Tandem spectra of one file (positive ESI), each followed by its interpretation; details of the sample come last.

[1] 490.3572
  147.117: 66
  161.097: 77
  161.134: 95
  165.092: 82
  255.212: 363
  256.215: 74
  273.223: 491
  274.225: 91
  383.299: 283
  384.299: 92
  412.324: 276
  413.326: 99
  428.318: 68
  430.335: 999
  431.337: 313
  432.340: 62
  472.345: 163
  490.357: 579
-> Likely formula C29H47NO5 ([M+H]+, ion C29H48NO5+). Class: Steroids and steroid derivatives. This scan alone may not settle the call. (p = 0.85). Retention 6.7 min.
Peak formulas, by exact mass: 147.117 C11H15+ | 161.097 C11H13O+ | 161.134 C12H17+ | 165.092 C10H13O2+ | 255.212 C19H27+ | 273.223 C19H29O+ | 383.299 C26H39O2+ | 412.324 C27H42NO2+ loss of C2H6O3 | 428.318 C27H42NO3+ loss of C2H6O2 | 430.335 C27H44NO3+ loss of C2H4O2 | 472.345 C29H46NO4+ loss of H2O | 490.357 C29H48NO5+ precursor

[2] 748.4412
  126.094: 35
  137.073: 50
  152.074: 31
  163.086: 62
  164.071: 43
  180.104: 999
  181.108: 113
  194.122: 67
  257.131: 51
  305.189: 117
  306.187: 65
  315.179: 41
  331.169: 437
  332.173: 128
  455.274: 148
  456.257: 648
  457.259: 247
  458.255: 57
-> Candidate ion formulas, none certain: C37H67NO12P+ (score 0.13, explains 95%). Retention 7.3 min.

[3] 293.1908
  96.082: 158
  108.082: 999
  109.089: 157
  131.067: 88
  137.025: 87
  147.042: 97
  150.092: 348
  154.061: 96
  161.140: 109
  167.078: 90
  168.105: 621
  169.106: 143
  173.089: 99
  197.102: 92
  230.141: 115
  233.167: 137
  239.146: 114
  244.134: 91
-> Small ions: 161.140 C6H17N4O+, 108.082 C7H10N+. Retention 7.0 min.

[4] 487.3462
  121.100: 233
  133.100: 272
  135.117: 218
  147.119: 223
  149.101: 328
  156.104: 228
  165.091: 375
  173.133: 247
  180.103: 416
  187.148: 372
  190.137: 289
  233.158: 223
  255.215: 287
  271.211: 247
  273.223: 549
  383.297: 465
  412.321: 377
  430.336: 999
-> Tentative composition C30H47O5+. This scan alone may not settle the call. Retention 6.9 min.

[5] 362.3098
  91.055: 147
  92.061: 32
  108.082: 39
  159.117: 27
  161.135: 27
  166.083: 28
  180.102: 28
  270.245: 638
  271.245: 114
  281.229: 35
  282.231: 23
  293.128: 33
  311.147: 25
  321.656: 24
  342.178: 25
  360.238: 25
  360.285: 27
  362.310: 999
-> Mass differences fit C3H9NO2 to 271.245. Small ions: 108.082 C7H10N+. Retention 7.1 min.

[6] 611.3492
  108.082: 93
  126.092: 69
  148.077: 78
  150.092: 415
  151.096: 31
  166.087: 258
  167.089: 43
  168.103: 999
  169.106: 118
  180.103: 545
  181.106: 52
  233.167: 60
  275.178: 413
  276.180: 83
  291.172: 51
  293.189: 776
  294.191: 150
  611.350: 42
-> Tentative composition C33H47N4O7+. Class: Tetrapyrroles and derivatives. (p = 0.85). Retention 6.4 min.
Peak formulas, by exact mass: 108.082 C7H10N+ | 126.092 C7H12NO+ | 148.077 C9H10NO+ | 150.092 C9H12NO+ | 166.087 C9H12NO2+ | 168.103 C9H14NO2+ | 233.167 C14H21N2O+ | 611.350 C33H47N4O7+ precursor

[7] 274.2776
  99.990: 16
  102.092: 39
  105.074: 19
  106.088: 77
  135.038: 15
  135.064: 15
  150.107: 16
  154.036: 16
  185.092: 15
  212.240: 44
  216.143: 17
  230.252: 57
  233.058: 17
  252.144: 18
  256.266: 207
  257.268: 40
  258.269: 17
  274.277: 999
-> Mass differences fit H2O to 256.266. Small ions: 106.088 C4H12NO2+. Retention 7.0 min.

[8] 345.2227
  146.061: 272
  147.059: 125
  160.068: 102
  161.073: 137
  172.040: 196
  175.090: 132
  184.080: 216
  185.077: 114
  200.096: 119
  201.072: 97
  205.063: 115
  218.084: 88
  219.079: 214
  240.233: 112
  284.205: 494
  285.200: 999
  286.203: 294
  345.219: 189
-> Mass differences fit C2H4O2 to 285.200. Retention 7.3 min.

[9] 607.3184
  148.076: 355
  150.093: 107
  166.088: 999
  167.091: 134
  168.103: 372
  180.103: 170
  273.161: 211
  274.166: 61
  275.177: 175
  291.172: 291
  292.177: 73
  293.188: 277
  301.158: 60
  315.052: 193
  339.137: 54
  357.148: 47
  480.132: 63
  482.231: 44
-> Tentative composition C33H43N4O7+. Class: Tetrapyrroles and derivatives. (p = 0.88). Retention 6.4 min.
Peak formulas, by exact mass: 148.076 C9H10NO+ | 150.093 C9H12NO+ | 166.088 C9H12NO2+ | 168.103 C9H14NO2+

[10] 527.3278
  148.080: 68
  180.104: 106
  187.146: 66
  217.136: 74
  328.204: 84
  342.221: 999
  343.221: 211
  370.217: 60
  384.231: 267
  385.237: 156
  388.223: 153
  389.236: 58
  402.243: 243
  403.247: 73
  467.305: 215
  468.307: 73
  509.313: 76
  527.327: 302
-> Likely formula C29H42N4O5 ([M+H]+, ion C29H43N4O5+). (p = 0.71). Retention 6.7 min.
Peak formulas, by exact mass: 187.146 C9H19N2O2+ | 217.136 C13H17N2O+ | 328.204 C19H26N3O2+ | 342.221 C20H28N3O2+ | 385.237 C24H33O4+ | 467.305 C27H39N4O3+ loss of C2H4O2 | 509.313 C29H41N4O4+ loss of H2O | 527.327 C29H43N4O5+ precursor

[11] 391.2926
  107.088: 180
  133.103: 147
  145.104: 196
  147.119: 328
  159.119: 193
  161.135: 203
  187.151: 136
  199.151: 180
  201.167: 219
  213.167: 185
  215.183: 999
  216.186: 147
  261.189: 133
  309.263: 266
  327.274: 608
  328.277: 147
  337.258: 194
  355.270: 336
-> Mass differences fit 2 H2O to 355.270, 3 H2O to 337.258, CH2O2 + H2O to 327.274. Retention 7.4 min.

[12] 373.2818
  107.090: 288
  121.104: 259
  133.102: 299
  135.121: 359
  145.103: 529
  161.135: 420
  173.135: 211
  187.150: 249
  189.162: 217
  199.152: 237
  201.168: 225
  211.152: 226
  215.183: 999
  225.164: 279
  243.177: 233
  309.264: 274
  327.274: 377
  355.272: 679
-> Mass differences fit H2O to 355.272, CH2O2 to 327.274, CH2O2 + H2O to 309.264. Retention 7.4 min.

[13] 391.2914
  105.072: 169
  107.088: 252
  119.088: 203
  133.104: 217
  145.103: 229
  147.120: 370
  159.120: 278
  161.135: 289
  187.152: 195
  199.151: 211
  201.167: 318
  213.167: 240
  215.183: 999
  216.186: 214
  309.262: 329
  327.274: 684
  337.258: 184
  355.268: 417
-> Mass differences fit 2 H2O to 355.268, 3 H2O to 337.258, CH2O2 + H2O to 327.274. Retention 7.4 min.

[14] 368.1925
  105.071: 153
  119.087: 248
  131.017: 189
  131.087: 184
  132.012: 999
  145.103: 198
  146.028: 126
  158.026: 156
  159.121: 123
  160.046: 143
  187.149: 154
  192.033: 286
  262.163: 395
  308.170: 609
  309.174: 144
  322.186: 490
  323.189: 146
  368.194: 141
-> Likely formula C19H29NO4S ([M+H]+, ion C19H30NO4S+). (p = 0.86). Retention 6.6 min.
Peak formulas, by exact mass: 105.071 C8H9+ | 119.087 C9H11+ | 131.017 C5H7O2S+ | 131.087 C10H11+ | 132.012 C4H6NO2S+ | 145.103 C11H13+ | 146.028 C5H8NO2S+ | 158.026 C6H8NO2S+ | 159.121 C9H19S+ | 187.149 C14H19+ | 192.033 C6H10NO4S+ | 262.163 C16H24NS+ | 308.170 C17H26NO2S+ loss of C2H4O2 | 322.186 C18H28NO2S+ loss of CH2O2

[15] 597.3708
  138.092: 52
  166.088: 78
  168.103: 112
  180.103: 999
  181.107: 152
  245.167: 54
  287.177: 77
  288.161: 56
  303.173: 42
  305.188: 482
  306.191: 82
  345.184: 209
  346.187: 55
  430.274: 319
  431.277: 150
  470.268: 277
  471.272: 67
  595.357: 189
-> [M+H]+ of C33H48N4O6; best candidate, uncertain: Stercobilinogen, CCC1C(=O)NC(Cc2[nH]c(Cc3[nH]c(CC4NC(=O)C(C)C4CC)c(C)c3CCC(=O)O)c(CCC(=O)O)c2C)C1C. This scan alone may not settle the call. (p = 0.50). Retention 6.6 min.
Ranked candidates for C33H48N4O6 [M+H]+: Stercobilinogen, CCC1C(=O)NC(Cc2[nH]c(Cc3[nH]c(CC4NC(=O)C(C)C4CC)c(C)c3CCC(=O)O)c(CCC(=O)O)c2C)C1C (50%) | none of these (50%)
Peak formulas, by exact mass: 138.092 C8H12NO+ | 166.088 C9H12NO2+ | 168.103 C9H14NO2+ | 245.167 C15H21N2O+ | 288.161 C17H22NO3+

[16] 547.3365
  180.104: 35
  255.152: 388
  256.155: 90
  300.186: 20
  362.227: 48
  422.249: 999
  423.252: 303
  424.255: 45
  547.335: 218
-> Tentative composition C24H51O13+. This scan alone may not settle the call. Much of the strong signal is not assigned to this ion. Retention 6.9 min.

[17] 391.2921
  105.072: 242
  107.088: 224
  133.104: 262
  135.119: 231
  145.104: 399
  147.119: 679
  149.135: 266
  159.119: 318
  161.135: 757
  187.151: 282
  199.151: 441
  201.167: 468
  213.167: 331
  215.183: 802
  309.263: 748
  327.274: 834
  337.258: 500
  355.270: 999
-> Mass differences fit 2 H2O to 355.270, 3 H2O to 337.258, CH2O2 + H2O to 327.274. Retention 7.5 min.

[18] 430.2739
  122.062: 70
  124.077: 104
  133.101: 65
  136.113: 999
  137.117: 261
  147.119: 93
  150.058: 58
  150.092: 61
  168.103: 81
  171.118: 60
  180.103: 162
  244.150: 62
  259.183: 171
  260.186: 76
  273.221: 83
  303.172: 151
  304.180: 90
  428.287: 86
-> Small ions: 136.113 C9H14N+, 124.077 C7H10NO+. Retention 6.6 min.

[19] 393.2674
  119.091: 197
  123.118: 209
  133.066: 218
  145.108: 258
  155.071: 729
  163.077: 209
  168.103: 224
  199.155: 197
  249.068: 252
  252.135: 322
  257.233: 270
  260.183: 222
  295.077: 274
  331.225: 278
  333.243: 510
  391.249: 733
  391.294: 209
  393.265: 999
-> Tentative composition C23H37O5+. This scan alone may not settle the call. Retention 7.2 min.

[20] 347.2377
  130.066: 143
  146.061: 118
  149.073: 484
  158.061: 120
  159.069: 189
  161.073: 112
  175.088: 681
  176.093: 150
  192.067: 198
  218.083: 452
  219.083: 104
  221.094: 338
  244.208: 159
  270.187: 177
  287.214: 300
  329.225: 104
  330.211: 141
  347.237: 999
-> Mass differences fit NH3 to 330.211, H2O to 329.225. Candidate ion formulas, none certain: C17H35N2O3S+ (score 0.42, explains 93%). Retention 7.1 min.

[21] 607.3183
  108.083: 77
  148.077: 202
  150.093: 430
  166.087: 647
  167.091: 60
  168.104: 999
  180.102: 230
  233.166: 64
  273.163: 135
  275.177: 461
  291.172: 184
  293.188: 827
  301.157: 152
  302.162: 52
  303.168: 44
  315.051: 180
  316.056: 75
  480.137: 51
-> Tentative composition C33H43N4O7+. Class: Tetrapyrroles and derivatives. This scan alone may not settle the call. (p = 0.85). Retention 6.5 min.
Peak formulas, by exact mass: 148.077 C9H10NO+ | 150.093 C9H12NO+ | 166.087 C9H12NO2+ | 168.104 C9H14NO2+ | 233.166 C14H21N2O+

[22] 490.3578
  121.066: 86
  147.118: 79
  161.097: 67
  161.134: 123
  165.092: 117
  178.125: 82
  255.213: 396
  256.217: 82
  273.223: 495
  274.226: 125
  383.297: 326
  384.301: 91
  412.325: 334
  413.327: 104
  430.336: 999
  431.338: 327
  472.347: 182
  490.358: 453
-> Composition C29H48NO5+; not identified further. This scan alone may not settle the call. (p = 0.91). Retention 6.7 min.
Peak formulas, by exact mass: 121.066 C8H9O+ | 147.118 C11H15+ | 161.097 C11H13O+ | 161.134 C12H17+ | 165.092 C10H13O2+ | 178.125 C11H16NO+ | 255.213 C19H27+ | 273.223 C19H29O+ | 383.297 C26H39O2+ | 412.325 C27H42NO2+ loss of C2H6O3 | 430.336 C27H44NO3+ loss of C2H4O2 | 472.347 C29H46NO4+ loss of H2O | 490.358 C29H48NO5+ precursor

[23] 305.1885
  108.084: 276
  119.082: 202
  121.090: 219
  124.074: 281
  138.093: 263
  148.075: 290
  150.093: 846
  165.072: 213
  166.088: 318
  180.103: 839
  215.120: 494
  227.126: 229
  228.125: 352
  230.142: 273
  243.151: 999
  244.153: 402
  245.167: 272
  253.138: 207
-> Mass differences fit C2H4O2 to 245.167. Small ions: 138.093 C8H12NO+. Retention 6.5 min.

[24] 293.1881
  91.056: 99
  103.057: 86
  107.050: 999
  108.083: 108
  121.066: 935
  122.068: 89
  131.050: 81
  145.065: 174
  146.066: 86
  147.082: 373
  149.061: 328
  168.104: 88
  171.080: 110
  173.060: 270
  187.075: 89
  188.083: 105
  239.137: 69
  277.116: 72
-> Likely formula C16H24N2O3 ([M+H]+, ion C16H25N2O3+). This scan alone may not settle the call. (p = 0.71). Retention 6.7 min.
Peak formulas, by exact mass: 91.056 C7H7+ | 107.050 C7H7O+ | 121.066 C8H9O+ | 131.050 C9H7O+ | 145.065 C10H9O+ | 147.082 C10H11O+ | 149.061 C9H9O2+ | 239.137 C12H19N2O3+ loss of C4H6

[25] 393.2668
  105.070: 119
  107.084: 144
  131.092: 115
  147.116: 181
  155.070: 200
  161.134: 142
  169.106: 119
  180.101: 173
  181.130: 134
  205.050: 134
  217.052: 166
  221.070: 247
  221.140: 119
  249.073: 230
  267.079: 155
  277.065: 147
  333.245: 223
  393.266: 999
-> Tentative composition C23H37O5+. This scan alone may not settle the call. Retention 7.2 min.

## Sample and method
Source: Homo sapiens
Acquired on: maXis
Study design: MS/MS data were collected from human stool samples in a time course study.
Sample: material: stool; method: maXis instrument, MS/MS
Data set: Human Stool Study from Human Stool
